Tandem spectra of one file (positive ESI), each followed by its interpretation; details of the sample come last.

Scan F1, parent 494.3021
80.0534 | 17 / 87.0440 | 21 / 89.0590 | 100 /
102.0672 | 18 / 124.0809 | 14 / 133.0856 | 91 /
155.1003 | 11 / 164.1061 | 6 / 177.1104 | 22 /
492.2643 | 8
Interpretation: Fragments with one fitting formula: 89.0590 C4H9O2+, 87.0440 C4H7O2+. Commonly read as 89.0590 (polyethylene glycol unit), though other structures fit. No formula scored well. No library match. Eluted at 159 s.

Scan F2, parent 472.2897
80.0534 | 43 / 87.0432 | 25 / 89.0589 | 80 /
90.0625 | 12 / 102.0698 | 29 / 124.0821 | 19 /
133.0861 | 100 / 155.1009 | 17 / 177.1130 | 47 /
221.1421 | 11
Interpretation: Fragments with one fitting formula: 133.0861 C6H13O3+, 89.0589 C4H9O2+, 87.0432 C4H7O2+. Commonly read as 133.0861 (polyethylene glycol unit), 89.0589 (polyethylene glycol unit), though other structures fit. No formula scored well. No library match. Eluted at 159 s.

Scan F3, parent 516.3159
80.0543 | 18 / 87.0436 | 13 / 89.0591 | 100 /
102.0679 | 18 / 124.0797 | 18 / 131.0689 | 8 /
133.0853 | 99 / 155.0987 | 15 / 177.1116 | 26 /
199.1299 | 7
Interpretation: Fragments with one fitting formula: 89.0591 C4H9O2+, 87.0436 C4H7O2+. Commonly read as 89.0591 (polyethylene glycol unit), though other structures fit. No formula scored well. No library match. Eluted at 160 s.

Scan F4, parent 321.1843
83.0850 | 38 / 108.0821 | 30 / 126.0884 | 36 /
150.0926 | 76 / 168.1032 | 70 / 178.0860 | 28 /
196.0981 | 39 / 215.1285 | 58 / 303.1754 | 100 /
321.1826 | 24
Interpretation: Fragments with one fitting formula: 83.0850 C6H11+. No formula scored well. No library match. Eluted at 162 s.

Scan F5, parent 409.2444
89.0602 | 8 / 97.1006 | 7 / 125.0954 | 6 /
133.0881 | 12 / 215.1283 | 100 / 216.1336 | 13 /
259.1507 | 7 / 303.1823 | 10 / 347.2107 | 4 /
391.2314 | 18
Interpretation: Likely formula C19H36O9 ([M+H]+, ion C19H37O9+). Confidence 0.89. Eluted at 165 s.
Assigned peaks: 89.0602 = C4H9O2+ | 97.1006 = C7H13+ | 125.0954 = C8H13O+ | 215.1283 = C11H19O4+ | 391.2314 = C19H35O8+ loss of H2O
Ranked candidates for C19H36O9 [M+H]+: O=C(O)CCCCCCCC(=O)OCCOCCOCCOCCOCCO (in silico): 20% | not listed: 80%

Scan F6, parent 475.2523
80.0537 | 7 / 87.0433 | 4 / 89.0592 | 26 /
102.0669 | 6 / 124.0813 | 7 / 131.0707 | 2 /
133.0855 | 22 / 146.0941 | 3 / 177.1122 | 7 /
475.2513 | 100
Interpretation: Likely formula C21H40O10 ([M+Na]+, ion C21H40NaO10+). Another ion of the same compound would help confirm this. Confidence 0.77. Eluted at 165 s.
Assigned peaks: 87.0433 = C4H7O2+ | 89.0592 = C4H9O2+ | 131.0707 = C6H11O3+ | 133.0855 = C6H13O3+ | 177.1122 = C8H17O4+ | 475.2513 = C21H40NaO10+ precursor

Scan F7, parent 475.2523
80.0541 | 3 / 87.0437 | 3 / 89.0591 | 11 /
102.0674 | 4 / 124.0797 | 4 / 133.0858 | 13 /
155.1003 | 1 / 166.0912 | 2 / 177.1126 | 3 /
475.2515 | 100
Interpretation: Likely formula C21H40O10 ([M+Na]+, ion C21H40NaO10+). Another ion of the same compound would help confirm this. Confidence 0.79. Eluted at 166 s.
Assigned peaks: 87.0437 = C4H7O2+ | 89.0591 = C4H9O2+ | 133.0858 = C6H13O3+ | 177.1126 = C8H17O4+ | 475.2515 = C21H40NaO10+ precursor

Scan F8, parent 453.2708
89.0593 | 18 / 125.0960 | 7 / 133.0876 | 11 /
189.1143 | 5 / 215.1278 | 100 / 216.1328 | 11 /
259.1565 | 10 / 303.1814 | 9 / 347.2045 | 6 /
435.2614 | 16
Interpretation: Likely formula C21H40O10 ([M+H]+, ion C21H41O10+). Confidence 0.88. Eluted at 166 s.
Assigned peaks: 89.0593 = C4H9O2+ | 125.0960 = C8H13O+ | 215.1278 = C11H19O4+ | 303.1814 = C15H27O6+ | 347.2045 = C17H31O7+
Ranked candidates for C21H40O10 [M+H]+: O=C(O)CCCCCCCC(=O)OCCOCCOCCOCCOCCOCCO (in silico): 20% | not listed: 80%

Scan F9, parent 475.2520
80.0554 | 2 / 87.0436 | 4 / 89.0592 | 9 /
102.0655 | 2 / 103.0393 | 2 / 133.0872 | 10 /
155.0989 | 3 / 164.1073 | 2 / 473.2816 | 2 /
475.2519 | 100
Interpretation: Ion formula probably C21H40NaO10+. Another ion of the same compound would help confirm this. Eluted at 167 s.

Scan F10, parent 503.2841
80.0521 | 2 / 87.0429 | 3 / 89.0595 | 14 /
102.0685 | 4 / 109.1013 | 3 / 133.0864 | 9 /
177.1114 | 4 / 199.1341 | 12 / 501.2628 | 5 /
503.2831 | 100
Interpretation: Fragments with one fitting formula: 133.0864 C6H13O3+, 109.1013 C8H13+, 89.0595 C4H9O2+, 87.0429 C4H7O2+. Commonly read as 133.0864 (polyethylene glycol unit), 89.0595 (polyethylene glycol unit), though other structures fit. No formula scored well. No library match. Eluted at 172 s.

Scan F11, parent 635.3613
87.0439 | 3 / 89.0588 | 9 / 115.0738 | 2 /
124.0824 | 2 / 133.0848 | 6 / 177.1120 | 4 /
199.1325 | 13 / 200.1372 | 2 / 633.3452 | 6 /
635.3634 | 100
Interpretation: Likely formula C29H56O13 ([M+Na]+, ion C29H56NaO13+). Another ion of the same compound would help confirm this. Confidence 0.77. Eluted at 174 s.
Assigned peaks: 87.0439 = C4H7O2+ | 89.0588 = C4H9O2+ | 133.0848 = C6H13O3+ | 177.1120 = C8H17O4+ | 199.1325 = C11H19O3+ | 635.3634 = C29H56NaO13+ precursor

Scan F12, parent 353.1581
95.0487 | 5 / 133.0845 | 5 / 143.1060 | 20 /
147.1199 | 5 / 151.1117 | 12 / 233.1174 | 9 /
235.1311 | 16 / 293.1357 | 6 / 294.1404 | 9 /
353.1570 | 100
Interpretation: Ion formula probably C16H26NaO7+. A better scan would help confirm this. Confidence 0.89. Eluted at 176 s.
Assigned peaks: 95.0487 = C6H7O+ | 143.1060 = C8H15O2+ | 151.1117 = C10H15O+ | 233.1174 = C14H17O3+ | 293.1357 = C14H22NaO5+ loss of C2H4O2 | 353.1570 = C16H26NaO7+ precursor

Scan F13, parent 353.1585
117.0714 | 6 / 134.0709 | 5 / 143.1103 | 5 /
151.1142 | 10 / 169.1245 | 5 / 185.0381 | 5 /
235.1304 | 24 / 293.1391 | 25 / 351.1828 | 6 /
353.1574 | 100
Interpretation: Ion formula probably C16H26NaO7+. A better scan would help confirm this. Eluted at 176 s.

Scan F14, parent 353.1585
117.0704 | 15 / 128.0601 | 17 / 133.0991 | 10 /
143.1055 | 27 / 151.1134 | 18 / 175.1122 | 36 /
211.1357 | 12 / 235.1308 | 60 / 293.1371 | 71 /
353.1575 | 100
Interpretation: Likely formula C16H26O7 ([M+Na]+, ion C16H26NaO7+). A better scan would help confirm this. Confidence 0.86. Eluted at 177 s.
Assigned peaks: 117.0704 = C9H9+ | 143.1055 = C8H15O2+ | 175.1122 = C12H15O+ | 235.1308 = C12H20NaO3+ | 353.1575 = C16H26NaO7+ precursor

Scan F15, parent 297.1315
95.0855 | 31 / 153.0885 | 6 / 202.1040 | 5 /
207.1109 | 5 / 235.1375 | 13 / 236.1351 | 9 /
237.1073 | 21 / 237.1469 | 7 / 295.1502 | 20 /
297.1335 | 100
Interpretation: Fragments with one fitting formula: 95.0855 C7H11+. No formula scored well. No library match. Eluted at 178 s.

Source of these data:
Organism or sample type: Homo sapiens
Acquired on: maXis
Preparation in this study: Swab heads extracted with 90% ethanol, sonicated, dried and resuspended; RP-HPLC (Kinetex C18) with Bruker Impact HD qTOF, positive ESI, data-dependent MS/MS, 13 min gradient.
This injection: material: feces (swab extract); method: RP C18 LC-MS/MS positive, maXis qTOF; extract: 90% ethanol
Study: AMG 500 antibiotics 09222016
Keywords: Fecal, American Gut, antibiotic
MassIVE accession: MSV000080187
